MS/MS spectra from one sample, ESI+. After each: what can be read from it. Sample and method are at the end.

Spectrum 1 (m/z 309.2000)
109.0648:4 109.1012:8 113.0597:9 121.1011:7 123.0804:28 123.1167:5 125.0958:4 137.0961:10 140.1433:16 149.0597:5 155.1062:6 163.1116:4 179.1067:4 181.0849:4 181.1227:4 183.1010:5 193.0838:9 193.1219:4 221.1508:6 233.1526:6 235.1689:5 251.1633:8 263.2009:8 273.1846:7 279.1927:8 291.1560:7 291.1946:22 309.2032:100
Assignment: By mass alone: 140.1433 C9H18N+, 123.1167 C9H15+, 121.1011 C9H13+, 109.1012 C8H13+. No confident formula. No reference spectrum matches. Elutes at 6.4 min.

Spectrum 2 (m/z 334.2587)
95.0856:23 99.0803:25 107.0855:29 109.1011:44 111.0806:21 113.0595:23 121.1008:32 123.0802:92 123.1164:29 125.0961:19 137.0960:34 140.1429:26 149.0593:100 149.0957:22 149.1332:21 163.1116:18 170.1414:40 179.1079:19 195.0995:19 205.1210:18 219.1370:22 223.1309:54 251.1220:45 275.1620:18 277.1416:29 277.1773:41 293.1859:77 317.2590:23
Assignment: By mass alone: 149.1332 C11H17+, 140.1429 C9H18N+, 123.1164 C9H15+, 121.1008 C9H13+, 109.1011 C8H13+, 107.0855 C8H11+, 95.0856 C7H11+. No confident formula. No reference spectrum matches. Elutes at 6.9 min.

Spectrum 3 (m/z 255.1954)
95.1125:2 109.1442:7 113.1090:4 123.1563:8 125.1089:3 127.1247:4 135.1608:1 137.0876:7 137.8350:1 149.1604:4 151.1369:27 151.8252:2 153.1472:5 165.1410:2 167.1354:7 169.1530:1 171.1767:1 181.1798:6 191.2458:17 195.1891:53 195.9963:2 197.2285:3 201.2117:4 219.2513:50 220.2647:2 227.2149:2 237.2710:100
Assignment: The ion is C15H27O3+. A better scan would help confirm this. Some main peaks are unassigned, so the spectrum may be mixed. Elutes at 12.3 min.

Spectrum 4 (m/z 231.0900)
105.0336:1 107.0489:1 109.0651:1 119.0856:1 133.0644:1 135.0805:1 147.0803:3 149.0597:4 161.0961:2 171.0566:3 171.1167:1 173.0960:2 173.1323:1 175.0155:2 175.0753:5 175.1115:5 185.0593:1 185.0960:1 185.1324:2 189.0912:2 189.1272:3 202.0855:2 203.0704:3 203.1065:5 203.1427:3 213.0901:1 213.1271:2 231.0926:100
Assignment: By mass alone: 119.0856 C9H11+. No confident formula. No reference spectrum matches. Elutes at 6.0 min.

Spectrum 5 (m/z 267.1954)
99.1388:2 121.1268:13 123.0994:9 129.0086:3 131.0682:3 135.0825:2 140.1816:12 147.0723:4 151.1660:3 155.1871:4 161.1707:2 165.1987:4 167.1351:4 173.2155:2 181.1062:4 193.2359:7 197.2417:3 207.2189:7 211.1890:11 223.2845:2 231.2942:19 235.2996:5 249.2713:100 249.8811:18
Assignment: The ion is C16H27O3+. A better scan would help confirm this. Some main peaks are unassigned, so the spectrum may be mixed. Elutes at 7.5 min.

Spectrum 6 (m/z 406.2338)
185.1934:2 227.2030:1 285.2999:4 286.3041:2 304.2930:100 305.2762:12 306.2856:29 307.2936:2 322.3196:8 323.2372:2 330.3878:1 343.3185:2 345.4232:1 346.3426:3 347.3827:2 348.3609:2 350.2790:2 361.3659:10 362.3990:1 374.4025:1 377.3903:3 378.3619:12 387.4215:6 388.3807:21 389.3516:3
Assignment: The ion is C21H32N3O5+. A better scan would help confirm this. Some main peaks are unassigned, so the spectrum may be mixed. Elutes at 10.1 min.

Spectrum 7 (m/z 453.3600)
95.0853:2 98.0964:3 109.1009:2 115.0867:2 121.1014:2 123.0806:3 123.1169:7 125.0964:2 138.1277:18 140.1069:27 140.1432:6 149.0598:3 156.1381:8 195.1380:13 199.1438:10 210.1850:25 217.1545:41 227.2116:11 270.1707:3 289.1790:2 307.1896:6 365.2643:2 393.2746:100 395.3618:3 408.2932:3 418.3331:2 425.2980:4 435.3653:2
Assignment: By mass alone: 140.1432 C9H18N+, 138.1277 C9H16N+, 123.1169 C9H15+. No confident formula. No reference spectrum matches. Elutes at 9.7 min.

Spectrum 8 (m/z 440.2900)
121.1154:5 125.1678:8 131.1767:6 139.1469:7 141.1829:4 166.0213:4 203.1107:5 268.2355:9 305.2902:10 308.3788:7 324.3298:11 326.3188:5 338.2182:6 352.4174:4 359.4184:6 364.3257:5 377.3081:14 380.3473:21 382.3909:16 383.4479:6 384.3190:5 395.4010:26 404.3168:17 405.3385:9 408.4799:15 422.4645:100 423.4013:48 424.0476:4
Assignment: Losses from the precursor: HCl to 404.3168. By mass alone: 139.1469 C10H19+. No confident formula. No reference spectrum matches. Elutes at 6.0 min.

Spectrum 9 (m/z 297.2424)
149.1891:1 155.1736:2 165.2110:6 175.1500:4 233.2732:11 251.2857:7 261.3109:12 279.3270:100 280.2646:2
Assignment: The ion is C18H33O3+. A better scan would help confirm this. Some main peaks are unassigned, so the spectrum may be mixed. Elutes at 11.2 min.

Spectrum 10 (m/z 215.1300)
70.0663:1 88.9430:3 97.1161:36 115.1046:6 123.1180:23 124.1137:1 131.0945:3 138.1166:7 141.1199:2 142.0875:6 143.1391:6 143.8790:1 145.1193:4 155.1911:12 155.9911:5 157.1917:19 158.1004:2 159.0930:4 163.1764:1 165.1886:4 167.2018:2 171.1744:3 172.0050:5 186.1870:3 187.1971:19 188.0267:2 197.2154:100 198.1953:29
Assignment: By mass alone: 123.1180 C9H15+. No confident formula. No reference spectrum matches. Elutes at 5.0 min.

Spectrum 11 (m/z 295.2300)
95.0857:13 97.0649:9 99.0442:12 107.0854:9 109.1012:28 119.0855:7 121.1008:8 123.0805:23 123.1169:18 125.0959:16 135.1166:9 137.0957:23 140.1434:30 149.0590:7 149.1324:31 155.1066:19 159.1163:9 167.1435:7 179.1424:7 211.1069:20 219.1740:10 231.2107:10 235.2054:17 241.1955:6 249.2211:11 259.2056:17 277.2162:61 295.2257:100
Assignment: By mass alone: 95.0857 C7H11+. No confident formula. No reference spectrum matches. Elutes at 7.8 min.

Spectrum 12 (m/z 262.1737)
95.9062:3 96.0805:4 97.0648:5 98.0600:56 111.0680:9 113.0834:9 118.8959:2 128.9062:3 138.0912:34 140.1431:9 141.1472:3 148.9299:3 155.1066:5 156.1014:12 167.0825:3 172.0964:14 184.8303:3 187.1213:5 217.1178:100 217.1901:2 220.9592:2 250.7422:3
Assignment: Losses from the precursor: C2H7N to 217.1178. No confident formula. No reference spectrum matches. Elutes at 4.4 min.

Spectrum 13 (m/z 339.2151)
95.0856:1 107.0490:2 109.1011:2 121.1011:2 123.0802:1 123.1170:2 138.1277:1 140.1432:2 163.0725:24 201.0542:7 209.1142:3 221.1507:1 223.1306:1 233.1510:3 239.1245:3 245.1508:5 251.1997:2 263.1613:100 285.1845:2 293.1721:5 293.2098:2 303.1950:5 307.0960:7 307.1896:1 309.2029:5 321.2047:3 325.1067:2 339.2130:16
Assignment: No confident formula. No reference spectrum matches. Elutes at 7.3 min.

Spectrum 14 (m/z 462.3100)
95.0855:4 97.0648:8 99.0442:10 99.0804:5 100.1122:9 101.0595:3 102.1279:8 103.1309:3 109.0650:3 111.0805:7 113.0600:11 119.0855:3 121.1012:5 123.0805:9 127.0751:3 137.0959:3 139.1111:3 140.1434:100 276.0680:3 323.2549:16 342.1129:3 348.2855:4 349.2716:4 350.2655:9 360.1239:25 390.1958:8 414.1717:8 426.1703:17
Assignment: By mass alone: 140.1434 C9H18N+, 102.1279 C6H16N+, 100.1122 C6H14N+. Tentative formulas, best first: C29H40N3O2+, score 0.09. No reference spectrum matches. Elutes at 7.0 min.

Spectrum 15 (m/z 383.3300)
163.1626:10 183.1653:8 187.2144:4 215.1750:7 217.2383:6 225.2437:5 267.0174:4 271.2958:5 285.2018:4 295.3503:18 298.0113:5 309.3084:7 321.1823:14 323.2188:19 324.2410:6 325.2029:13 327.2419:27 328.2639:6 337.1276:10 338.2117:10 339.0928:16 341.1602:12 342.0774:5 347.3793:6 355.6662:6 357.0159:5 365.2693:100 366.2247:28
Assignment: Tentative composition C27H43O+. A better scan would help confirm this. Some main peaks are unassigned, so the spectrum may be mixed. Elutes at 1.0 min.

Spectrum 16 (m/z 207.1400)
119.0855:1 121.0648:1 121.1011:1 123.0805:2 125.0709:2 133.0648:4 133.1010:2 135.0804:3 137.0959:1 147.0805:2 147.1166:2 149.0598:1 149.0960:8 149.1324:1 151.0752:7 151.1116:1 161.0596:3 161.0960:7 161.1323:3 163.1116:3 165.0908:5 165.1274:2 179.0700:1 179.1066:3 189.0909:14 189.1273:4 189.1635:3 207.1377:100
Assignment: The ion is C13H19O2+. Estimated probability 0.92. Elutes at 7.7 min.
Assigned peaks: 119.0855 = C9H11+ (loss of C4H8O2) | 121.0648 = C8H9O+ (loss of C5H10O) | 121.1011 = C9H13+ (loss of C4H6O2) | 123.0805 = C8H11O+ (loss of C5H8O) | 133.0648 = C9H9O+ (loss of C4H10O) | 133.1010 = C10H13+ (loss of C3H6O2) | 135.0804 = C9H11O+ (loss of C4H8O) | 137.0959 = C9H13O+ (loss of C4H6O) | 147.0805 = C10H11O+ (loss of C3H8O) | 147.1166 = C11H15+ (loss of C2H4O2) | 149.0598 = C9H9O2+ (loss of C4H10) | 149.0960 = C10H13O+ (loss of C3H6O) | 149.1324 = C11H17+ (loss of C2H2O2) | 151.0752 = C9H11O2+ (loss of C4H8) | 151.1116 = C10H15O+ (loss of C3H4O) | 161.0960 = C11H13O+ (loss of C2H6O) | 161.1323 = C12H17+ (loss of CH2O2) | 163.1116 = C11H15O+ (loss of C2H4O) | 165.0908 = C10H13O2+ (loss of C3H6) | 165.1274 = C11H17O+ (loss of C2H2O) | 179.1066 = C11H15O2+ (loss of C2H4) | 189.1273 = C13H17O+ (loss of H2O) | 207.1377 = precursor

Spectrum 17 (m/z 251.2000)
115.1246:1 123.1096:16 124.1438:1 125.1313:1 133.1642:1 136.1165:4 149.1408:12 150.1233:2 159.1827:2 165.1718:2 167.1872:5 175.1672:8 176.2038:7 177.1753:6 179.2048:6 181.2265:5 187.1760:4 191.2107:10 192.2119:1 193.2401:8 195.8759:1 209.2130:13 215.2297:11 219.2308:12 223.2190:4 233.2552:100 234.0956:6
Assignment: Tentative composition C16H27O2+. A better scan would help confirm this. Some main peaks are unassigned, so the spectrum may be mixed. Elutes at 9.5 min.

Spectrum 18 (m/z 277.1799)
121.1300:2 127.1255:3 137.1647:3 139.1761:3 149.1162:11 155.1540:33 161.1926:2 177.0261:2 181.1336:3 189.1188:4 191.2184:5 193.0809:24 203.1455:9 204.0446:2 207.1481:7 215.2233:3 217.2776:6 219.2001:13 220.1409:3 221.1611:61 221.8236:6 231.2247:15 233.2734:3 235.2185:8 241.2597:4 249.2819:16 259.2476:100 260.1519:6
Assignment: The ion is C17H25O3+. A better scan would help confirm this. Some main peaks are unassigned, so the spectrum may be mixed. Elutes at 9.7 min.

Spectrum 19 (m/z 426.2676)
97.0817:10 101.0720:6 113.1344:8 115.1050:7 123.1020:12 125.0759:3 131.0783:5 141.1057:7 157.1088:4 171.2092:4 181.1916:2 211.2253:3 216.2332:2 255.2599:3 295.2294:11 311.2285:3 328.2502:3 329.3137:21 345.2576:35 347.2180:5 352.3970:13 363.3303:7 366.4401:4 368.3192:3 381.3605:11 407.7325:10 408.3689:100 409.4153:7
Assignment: Tentative composition C19H40NO9+. A better scan would help confirm this. Some main peaks are unassigned, so the spectrum may be mixed. Elutes at 4.5 min.

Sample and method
Species: Homo sapiens
Mass spectrometer: LTQ Orbitrap Velos
Material: primary human airway epithelial cells
Time: 12 h
Method: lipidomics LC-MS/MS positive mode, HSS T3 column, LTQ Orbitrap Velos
Treatment: mock infection
Project: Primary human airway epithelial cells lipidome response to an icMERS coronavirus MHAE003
